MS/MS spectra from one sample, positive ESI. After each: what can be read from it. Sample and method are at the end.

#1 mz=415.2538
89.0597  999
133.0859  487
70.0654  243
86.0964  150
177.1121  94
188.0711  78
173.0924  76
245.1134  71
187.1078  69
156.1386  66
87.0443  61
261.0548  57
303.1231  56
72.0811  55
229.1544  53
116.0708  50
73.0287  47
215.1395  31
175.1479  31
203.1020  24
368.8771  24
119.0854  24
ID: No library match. Ranked ion formulas (unconfirmed): C19H35N4O6+ 0.10. Small ions: 156.1386 C9H18NO+, 116.0708 C5H10NO2+, 89.0597 C4H9O2+, 87.0443 C4H7O2+, 86.0964 C5H12N+, 72.0811 C4H10N+, 70.0654 C4H8N+. Possible markers: 89.0597 (polyethylene glycol unit), 86.0964 (leucine or isoleucine immonium), 70.0654 (proline immonium). RT = 1.0 min

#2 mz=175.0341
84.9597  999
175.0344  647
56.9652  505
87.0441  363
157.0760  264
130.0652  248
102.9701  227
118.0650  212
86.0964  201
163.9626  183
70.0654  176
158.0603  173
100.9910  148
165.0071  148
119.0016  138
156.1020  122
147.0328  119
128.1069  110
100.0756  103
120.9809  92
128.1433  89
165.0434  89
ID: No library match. No formula scored well. RT = 1.0 min

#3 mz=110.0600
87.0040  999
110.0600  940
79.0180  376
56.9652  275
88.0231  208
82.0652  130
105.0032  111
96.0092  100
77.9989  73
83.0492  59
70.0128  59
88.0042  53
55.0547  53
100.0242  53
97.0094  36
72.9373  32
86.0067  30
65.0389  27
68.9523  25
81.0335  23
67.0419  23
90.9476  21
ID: Ion formula probably C6H8NO+. This scan alone may not settle the call. Some main peaks are unassigned, so the spectrum may be mixed. RT = 1.0 min

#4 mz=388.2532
89.0597  999
133.0858  661
175.0341  306 <C5H7N2O5+>
177.1123  156
371.2288  150 <C17H31N4O5+ (loss of NH3)>
87.0441  127 <C4H7O2+>
203.0223  121
86.0964  105 <C5H12N+>
156.1384  101 <C9H18NO+>
70.0654  97 <C4H8N+>
72.0810  81 <C4H10N+>
142.1227  68 <C8H16NO+>
370.8828  61
221.0332  51
239.1482  47
203.1022  43 <C8H15N2O4+>
261.0542  38
84.0447  35
353.1803  25
131.0707  23
132.1013  23
129.1021  22
ID: Ion formula probably C17H34N5O5+. This scan alone may not settle the call. RT = 1.0 min

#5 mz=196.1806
111.0916  999 <C6H11N2+ (loss of C5H11N)>
86.0964  836 <C5H12N+>
196.1806  785 <precursor>
97.0759  266 <C5H9N2+ (loss of C6H13N)>
89.0596  216
69.0701  60 <C5H9+>
150.0912  58
168.1019  54
136.0755  47
84.9597  45
133.0857  38
150.0546  34
83.0604  34
90.0629  31
112.0949  30
56.9652  30
72.0809  27
84.0443  26
87.0997  23
70.0653  22
178.0857  21
125.1073  21
ID: Ion formula probably C11H22N3+. RT = 1.0 min.
Chance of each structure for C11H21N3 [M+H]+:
  di(piperidin-1-yl)methanimine, N=C(N1CCCCC1)N1CCCCC1: 23%
  none of these: 77%

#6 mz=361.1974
200.1280  999 <C10H18NO3+>
307.1642  818 <C16H23N2O4+ (loss of 3 H2O)>
325.1752  446 <C16H25N2O5+ (loss of 2 H2O)>
203.0220  434
164.1070  393 <C10H14NO+>
251.0927  369
102.0912  365 <C5H12NO+>
269.1034  310
86.0963  302 <C5H12N+>
221.0331  218
339.0739  197
116.0707  190 <C5H10NO2+>
129.1022  178 <C6H13N2O+>
338.9090  157
84.0808  152 <C5H10N+>
218.1384  126 <C10H20NO4+>
320.8991  122
343.1870  121 <C16H27N2O6+ (loss of H2O)>
132.1017  119 <C6H14NO2+>
172.9429  112
314.8801  109
114.0550  107 <C5H8NO2+>
ID: Ion formula probably C16H29N2O7+. This scan alone may not settle the call. RT = 1.0 min

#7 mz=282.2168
282.2167  999 <precursor>
197.1283  411 <C10H17N2O2+ (loss of C5H11N)>
89.0597  354
86.0964  200 <C5H12N+>
133.0858  145
111.0916  117 <C6H11N2+>
72.0810  70 <C4H10N+>
87.0441  65 <C4H7O2+>
210.1598  64 <C11H20N3O+ (loss of C4H8O)>
211.1436  52 <C11H19N2O2+ (loss of C4H9N)>
213.0043  44
69.0701  43 <C5H9+>
136.0616  42
152.0317  39
97.0759  37 <C5H9N2+>
120.0806  34 <C8H10N+>
57.0703  32 <C4H9+>
177.1120  30
83.0856  29 <C6H11+>
81.0699  27 <C6H9+>
142.1223  26 <C8H16NO+>
70.0654  25 <C4H8N+>
ID: Ion C15H28N3O2+, likely [M+H]+ of C15H27N3O2; structure open. This scan alone may not settle the call. RT = 1.0 min

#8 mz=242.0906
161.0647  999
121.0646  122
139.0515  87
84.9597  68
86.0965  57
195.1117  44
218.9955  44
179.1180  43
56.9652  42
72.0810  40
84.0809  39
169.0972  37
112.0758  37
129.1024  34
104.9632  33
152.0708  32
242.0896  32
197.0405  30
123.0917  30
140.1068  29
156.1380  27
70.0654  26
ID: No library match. No formula scored well. Small ions: 121.0646 C8H9O+, 86.0965 C5H12N+. RT = 1.0 min

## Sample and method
Organism: Homo sapiens
Mass spectrometer: Q Exactive
Study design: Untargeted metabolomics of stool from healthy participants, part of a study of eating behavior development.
Method: C18 RP-UHPLC, Q Exactive, positive mode
Clinical group: healthy
Material: stool
Extract: ethanol-water (9:1)
Data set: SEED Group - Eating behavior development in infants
